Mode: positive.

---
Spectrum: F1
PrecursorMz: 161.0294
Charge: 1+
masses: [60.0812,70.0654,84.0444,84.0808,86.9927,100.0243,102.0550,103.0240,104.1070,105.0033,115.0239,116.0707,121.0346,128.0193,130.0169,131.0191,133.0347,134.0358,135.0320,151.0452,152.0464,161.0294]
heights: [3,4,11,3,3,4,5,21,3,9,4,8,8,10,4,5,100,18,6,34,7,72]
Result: Reads as magnesium adduct ion (MgC4H9O5+). Eluted at 0.4 min.

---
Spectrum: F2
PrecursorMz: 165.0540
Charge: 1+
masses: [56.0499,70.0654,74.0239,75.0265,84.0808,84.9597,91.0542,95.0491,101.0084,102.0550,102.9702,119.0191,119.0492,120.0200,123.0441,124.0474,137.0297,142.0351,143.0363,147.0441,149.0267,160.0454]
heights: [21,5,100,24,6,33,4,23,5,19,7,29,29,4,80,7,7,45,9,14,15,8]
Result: Ion formula C9H9O3+; adduct and structure open. A better scan would help confirm this. Some main peaks are unassigned, so the spectrum may be mixed. Eluted at 0.4 min.

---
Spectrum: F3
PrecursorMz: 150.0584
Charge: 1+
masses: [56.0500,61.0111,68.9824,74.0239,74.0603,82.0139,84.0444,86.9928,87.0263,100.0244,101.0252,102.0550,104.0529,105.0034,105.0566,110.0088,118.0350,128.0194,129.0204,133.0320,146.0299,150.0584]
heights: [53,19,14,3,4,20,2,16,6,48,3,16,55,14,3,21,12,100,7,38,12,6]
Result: Ion formula C5H12NO2S+; adduct and structure open. Some main peaks are unassigned, so the spectrum may be mixed. Eluted at 0.4 min.

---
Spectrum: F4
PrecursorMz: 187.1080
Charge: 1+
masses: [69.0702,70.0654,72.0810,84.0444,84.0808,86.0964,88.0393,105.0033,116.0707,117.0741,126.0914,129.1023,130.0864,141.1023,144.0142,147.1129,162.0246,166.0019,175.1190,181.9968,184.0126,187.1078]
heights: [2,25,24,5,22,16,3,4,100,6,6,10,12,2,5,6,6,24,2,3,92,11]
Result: Likely Alanyl-proline, CC(N)C(=O)N1CCCC1C(=O)O or a close isomer (C8H14N2O3, [M+H]+). Eluted at 0.4 min.
Peak assignments: 187.1078 C8H15N2O3+ (precursor) | 130.0864 C6H12NO2+ | 129.1023 C6H13N2O+ | 126.0914 C7H12NO+ | 116.0707 C5H10NO2+ | 86.0964 C5H12N+ | 84.0808 C5H10N+ | 84.0444 C4H6NO+ | 72.0810 C4H10N+ | 70.0654 C4H8N+
Chance of each structure for C8H14N2O3 [M+H]+: Alanyl-proline, CC(N)C(=O)N1CCCC1C(=O)O: 0.72 | not listed: 0.28

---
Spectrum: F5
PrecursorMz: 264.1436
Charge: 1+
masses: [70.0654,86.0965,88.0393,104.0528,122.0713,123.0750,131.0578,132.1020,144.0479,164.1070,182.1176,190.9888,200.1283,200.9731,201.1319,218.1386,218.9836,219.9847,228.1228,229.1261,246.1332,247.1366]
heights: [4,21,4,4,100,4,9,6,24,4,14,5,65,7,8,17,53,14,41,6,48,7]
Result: C11H22NO6+; most likely C11H21NO6 as [M+H]+. No structure assigned. Class: Carboxylic acids and derivatives. Eluted at 0.4 min.
Peak assignments: 246.1332 C11H20NO5+ | 228.1228 C11H18NO4+ | 218.1386 C10H20NO4+ | 200.1283 C10H18NO3+ | 182.1176 C10H16NO2+ | 132.1020 C6H14NO2+ | 86.0965 C5H12N+ | 70.0654 C4H8N+
Chance of each structure for C11H21NO6 [M+H]+: CC(C)CC(NCC(=O)C(O)C(O)CO)C(=O)O: 0.19 | CC(C)CC(NCC1(O)OCC(O)C1O)C(=O)O (in silico): 0.06 | not listed: 0.75

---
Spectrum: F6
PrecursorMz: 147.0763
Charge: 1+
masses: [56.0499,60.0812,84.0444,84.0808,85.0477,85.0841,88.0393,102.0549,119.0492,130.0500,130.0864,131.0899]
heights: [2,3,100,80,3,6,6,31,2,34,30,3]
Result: C5H11N2O3+; most likely C5H10N2O3 as [M+H]+. No structure assigned. Eluted at 0.4 min.
Peak assignments: 130.0500 C5H8NO3+ | 102.0549 C4H8NO2+ | 88.0393 C3H6NO2+ | 84.0444 C4H6NO+

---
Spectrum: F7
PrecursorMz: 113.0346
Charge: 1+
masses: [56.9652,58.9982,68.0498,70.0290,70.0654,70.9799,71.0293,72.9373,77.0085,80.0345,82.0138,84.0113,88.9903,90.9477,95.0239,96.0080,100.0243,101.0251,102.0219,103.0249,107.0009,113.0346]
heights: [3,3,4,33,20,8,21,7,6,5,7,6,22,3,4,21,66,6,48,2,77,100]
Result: C4H5N2O2+; most likely C4H4N2O2 as [M+H]+. No structure assigned. Some main peaks are unassigned, so the spectrum may be mixed. Eluted at 0.4 min.

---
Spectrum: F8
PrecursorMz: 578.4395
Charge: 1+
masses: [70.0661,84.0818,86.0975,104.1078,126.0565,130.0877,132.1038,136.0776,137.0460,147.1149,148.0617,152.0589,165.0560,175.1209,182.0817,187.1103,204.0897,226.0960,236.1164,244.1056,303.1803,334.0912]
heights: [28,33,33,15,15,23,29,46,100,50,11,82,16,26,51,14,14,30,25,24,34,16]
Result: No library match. No formula scored well. Fragments with one fitting formula: 104.1078 C5H14NO+, 86.0975 C5H12N+, 84.0818 C5H10N+, 70.0661 C4H8N+. Possible markers: 86.0975 (leucine or isoleucine immonium), 84.0818 (lysine or pipecolate immonium), 70.0661 (proline immonium). Eluted at 0.4 min.

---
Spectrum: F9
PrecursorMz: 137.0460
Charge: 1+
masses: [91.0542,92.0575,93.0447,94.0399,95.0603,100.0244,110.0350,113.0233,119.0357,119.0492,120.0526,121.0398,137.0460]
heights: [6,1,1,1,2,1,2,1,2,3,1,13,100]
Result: C5H5N4O+; most likely C5H4N4O as [M+H]+. No structure assigned. Eluted at 0.5 min.

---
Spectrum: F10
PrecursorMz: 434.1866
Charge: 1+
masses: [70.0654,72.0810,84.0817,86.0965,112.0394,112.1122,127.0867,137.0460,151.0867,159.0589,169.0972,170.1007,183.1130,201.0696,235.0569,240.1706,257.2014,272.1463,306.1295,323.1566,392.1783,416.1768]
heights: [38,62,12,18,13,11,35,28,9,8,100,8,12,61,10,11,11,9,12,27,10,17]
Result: C17H32N5O4S2+; most likely C17H31N5O4S2 as [M+H]+. No structure assigned. Class: Carboxylic acids and derivatives. Eluted at 0.5 min.
Peak assignments: 416.1768 C17H30N5O3S2+ | 392.1783 C15H30N5O3S2+ | 323.1566 C12H27N4O2S2+ | 306.1295 C12H24N3O2S2+ | 240.1706 C12H22N3O2+ | 183.1130 C9H15N2O2+ | 169.0972 C8H13N2O2+ | 159.0589 C6H11N2OS+ | 151.0867 C8H11N2O+ | 127.0867 C6H11N2O+ | 112.1122 C7H14N+ | 112.0394 C5H6NO2+ | 86.0965 C5H12N+ | 84.0817 C5H10N+ | 72.0810 C4H10N+ | 70.0654 C4H8N+

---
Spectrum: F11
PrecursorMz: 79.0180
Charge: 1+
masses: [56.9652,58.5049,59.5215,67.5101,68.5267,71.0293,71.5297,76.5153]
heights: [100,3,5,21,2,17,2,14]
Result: Ion formula probably C5H3O+. May be an in-source fragment. Some main peaks are unassigned, so the spectrum may be mixed. Eluted at 0.5 min.

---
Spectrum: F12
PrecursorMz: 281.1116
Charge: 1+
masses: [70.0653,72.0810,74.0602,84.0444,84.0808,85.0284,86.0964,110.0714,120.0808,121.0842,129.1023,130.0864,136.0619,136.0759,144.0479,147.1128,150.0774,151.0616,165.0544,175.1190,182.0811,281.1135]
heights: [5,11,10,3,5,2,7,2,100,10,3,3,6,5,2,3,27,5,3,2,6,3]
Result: Likely H-phe-asp-oh, NC(Cc1ccccc1)C(=O)NC(CC(=O)O)C(=O)O or a close isomer (C13H16N2O5, [M+H]+). Eluted at 0.5 min.
Peak assignments: 281.1135 C13H17N2O5+ (precursor) | 182.0811 C9H12NO3+ | 136.0759 C8H10NO+ | 120.0808 C8H10N+ | 86.0964 C5H12N+ | 84.0808 C5H10N+ | 74.0602 C3H8NO+ | 72.0810 C4H10N+ | 70.0653 C4H8N+
Chance of each structure for C13H16N2O5 [M+H]+: H-phe-asp-oh, NC(Cc1ccccc1)C(=O)NC(CC(=O)O)C(=O)O: 0.71 | not listed: 0.29

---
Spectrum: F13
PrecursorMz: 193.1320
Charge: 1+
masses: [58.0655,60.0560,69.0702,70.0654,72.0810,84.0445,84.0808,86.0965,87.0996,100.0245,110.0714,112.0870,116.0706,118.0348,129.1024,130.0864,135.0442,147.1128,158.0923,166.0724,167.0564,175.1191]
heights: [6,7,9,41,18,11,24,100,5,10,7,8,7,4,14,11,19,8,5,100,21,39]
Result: C9H18N2NaO+; most likely C9H18N2O as [M+Na]+. No structure assigned. Another ion of the same compound would help confirm this. Eluted at 0.5 min.
Peak assignments: 129.1024 C6H13N2O+ | 86.0965 C5H12N+ | 84.0808 C5H10N+ | 84.0445 C4H6NO+ | 72.0810 C4H10N+ | 70.0654 C4H8N+ | 69.0702 C5H9+ | 58.0655 C3H8N+

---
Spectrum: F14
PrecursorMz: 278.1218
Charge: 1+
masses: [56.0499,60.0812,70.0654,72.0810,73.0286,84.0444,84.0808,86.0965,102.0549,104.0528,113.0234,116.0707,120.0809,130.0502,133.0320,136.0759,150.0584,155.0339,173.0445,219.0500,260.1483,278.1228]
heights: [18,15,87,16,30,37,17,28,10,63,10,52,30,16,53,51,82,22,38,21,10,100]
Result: Ion formula probably C11H20NO7+. A better scan would help confirm this. Eluted at 0.6 min.
Peak assignments: 278.1228 C11H20NO7+ (precursor) | 219.0500 C8H11O7+ | 173.0445 C7H9O5+ | 136.0759 C8H10NO+ | 130.0502 C5H8NO3+ | 120.0809 C8H10N+ | 116.0707 C5H10NO2+ | 113.0234 C5H5O3+ | 102.0549 C4H8NO2+ | 86.0965 C5H12N+ | 84.0808 C5H10N+ | 84.0444 C4H6NO+ | 73.0286 C3H5O2+ | 72.0810 C4H10N+ | 70.0654 C4H8N+ | 60.0812 C3H10N+ | 56.0499 C3H6N+
Chance of each structure for C11H20NO7 [M]+: C[N+](C)(C)CCOC(=O)CC(O)(CC(=O)O)C(=O)O: 0.19 | C[N+](C)(C)CCOC(=O)C(O)(CC(=O)O)CC(=O)O: 0.07 | C[N+](C)(C)CCOC(=O)CC(C(=O)O)C(O)C(=O)O: 0.07 | C[N+](C)(C)CCOC(=O)C(O)C(CC(=O)O)C(=O)O: 0.04 | not listed: 0.63

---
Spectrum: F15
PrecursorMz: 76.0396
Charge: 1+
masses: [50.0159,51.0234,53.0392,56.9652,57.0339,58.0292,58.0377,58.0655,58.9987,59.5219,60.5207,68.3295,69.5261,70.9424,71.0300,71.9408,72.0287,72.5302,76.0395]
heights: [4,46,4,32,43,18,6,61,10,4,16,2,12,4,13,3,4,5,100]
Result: Ion formula C2H6NO2+; adduct and structure open. May be an in-source fragment. Some main peaks are unassigned, so the spectrum may be mixed. Eluted at 0.6 min.

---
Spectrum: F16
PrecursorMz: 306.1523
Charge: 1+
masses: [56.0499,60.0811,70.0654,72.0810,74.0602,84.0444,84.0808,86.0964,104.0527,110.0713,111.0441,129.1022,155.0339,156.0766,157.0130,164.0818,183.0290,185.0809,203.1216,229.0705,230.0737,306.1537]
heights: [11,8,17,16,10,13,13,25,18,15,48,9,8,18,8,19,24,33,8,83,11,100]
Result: Ion formula probably C13H24NO7+. A better scan would help confirm this. Eluted at 0.6 min.
Peak assignments: 306.1537 C13H24NO7+ (precursor) | 229.0705 C10H13O6+ | 185.0809 C9H13O4+ | 157.0130 C6H5O5+ | 155.0339 C7H7O4+ | 111.0441 C6H7O2+ | 86.0964 C5H12N+ | 84.0808 C5H10N+ | 84.0444 C4H6NO+ | 74.0602 C3H8NO+ | 72.0810 C4H10N+ | 70.0654 C4H8N+ | 60.0811 C3H10N+ | 56.0499 C3H6N+

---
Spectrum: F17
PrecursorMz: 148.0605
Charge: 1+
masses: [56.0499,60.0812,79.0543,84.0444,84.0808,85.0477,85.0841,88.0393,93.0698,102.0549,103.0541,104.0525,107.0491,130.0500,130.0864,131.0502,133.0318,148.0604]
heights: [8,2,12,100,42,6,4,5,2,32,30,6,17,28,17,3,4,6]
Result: Likely glutamic acid, NC(CCC(=O)O)C(=O)O or a close isomer (C5H9NO4, [M+H]+). Eluted at 0.6 min.
Peak assignments: 148.0604 C5H10NO4+ (precursor) | 130.0500 C5H8NO3+ | 102.0549 C4H8NO2+ | 88.0393 C3H6NO2+ | 84.0444 C4H6NO+ | 56.0499 C3H6N+
Chance of each structure for C5H9NO4 [M+H]+: glutamic acid, NC(CCC(=O)O)C(=O)O: 0.49 | not listed: 0.51

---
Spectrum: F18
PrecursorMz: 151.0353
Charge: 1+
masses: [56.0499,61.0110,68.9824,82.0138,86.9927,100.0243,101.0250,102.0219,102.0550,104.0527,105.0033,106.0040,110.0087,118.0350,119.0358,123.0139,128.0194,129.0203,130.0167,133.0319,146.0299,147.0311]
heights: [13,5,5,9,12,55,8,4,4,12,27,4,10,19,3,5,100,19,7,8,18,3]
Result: Reads as magnesium adduct ion (MgC5H7N2O2+). Eluted at 0.6 min.

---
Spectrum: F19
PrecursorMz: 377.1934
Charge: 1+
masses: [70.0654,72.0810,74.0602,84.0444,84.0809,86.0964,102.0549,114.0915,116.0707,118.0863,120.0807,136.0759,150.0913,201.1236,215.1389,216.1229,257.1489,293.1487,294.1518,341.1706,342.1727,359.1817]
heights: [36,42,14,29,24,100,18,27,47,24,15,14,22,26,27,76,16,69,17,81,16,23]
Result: Ion formula probably C16H29N2O8+. Eluted at 0.7 min.
Peak assignments: 359.1817 C16H27N2O7+ | 341.1706 C16H25N2O6+ | 293.1487 C15H21N2O4+ | 257.1489 C12H21N2O4+ | 216.1229 C10H18NO4+ | 215.1389 C10H19N2O3+ | 201.1236 C9H17N2O3+ | 150.0913 C9H12NO+ | 136.0759 C8H10NO+ | 120.0807 C8H10N+ | 118.0863 C5H12NO2+ | 116.0707 C5H10NO2+ | 114.0915 C6H12NO+ | 102.0549 C4H8NO2+ | 86.0964 C5H12N+ | 84.0809 C5H10N+ | 84.0444 C4H6NO+ | 74.0602 C3H8NO+ | 72.0810 C4H10N+ | 70.0654 C4H8N+

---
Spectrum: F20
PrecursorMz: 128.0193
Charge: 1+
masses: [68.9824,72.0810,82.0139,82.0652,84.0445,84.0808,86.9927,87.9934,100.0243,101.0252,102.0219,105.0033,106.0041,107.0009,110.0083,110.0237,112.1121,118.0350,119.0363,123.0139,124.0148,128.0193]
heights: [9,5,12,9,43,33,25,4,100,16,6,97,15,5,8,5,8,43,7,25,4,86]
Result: Reads as magnesium adduct ion (MgC3H6NO3+). Eluted at 0.7 min.

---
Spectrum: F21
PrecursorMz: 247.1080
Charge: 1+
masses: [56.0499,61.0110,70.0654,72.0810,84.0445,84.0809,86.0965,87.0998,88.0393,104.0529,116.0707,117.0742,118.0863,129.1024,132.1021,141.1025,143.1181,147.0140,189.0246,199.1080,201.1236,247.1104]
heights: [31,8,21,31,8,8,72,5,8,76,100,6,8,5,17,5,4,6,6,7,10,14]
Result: Ion formula probably C13H15N2O3+. The call may need more than this one scan. Eluted at 0.7 min.
Peak assignments: 247.1104 C13H15N2O3+ (precursor) | 116.0707 C5H10NO2+ | 88.0393 C3H6NO2+ | 84.0809 C5H10N+ | 84.0445 C4H6NO+ | 72.0810 C4H10N+ | 70.0654 C4H8N+ | 56.0499 C3H6N+

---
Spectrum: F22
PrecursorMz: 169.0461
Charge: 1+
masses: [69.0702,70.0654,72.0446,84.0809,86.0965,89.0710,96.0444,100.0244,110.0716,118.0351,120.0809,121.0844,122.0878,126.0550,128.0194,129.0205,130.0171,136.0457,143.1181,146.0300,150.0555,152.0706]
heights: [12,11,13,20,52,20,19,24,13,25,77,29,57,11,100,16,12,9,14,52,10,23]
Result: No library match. No formula scored well. Fragments with one fitting formula: 69.0702 C5H9+. Eluted at 0.7 min.

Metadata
Sample origin: Mus musculus
Mass spectrometer: Q-Exactive
Preparation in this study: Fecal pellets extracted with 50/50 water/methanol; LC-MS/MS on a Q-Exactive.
Treatment: intermittent hypoxia (IHH)
Setting: In chamber
Time: collection 6
Dose: 8 weeks
Genotype: LDLR knockout
Cage: 1
Medium: high-fat diet
Extract: 50/50 water/methanol
Material: feces
Latitude and longitude as deposited: 32.84 N, 117.26 W
Dataset: Mouse Fecal Metabolites
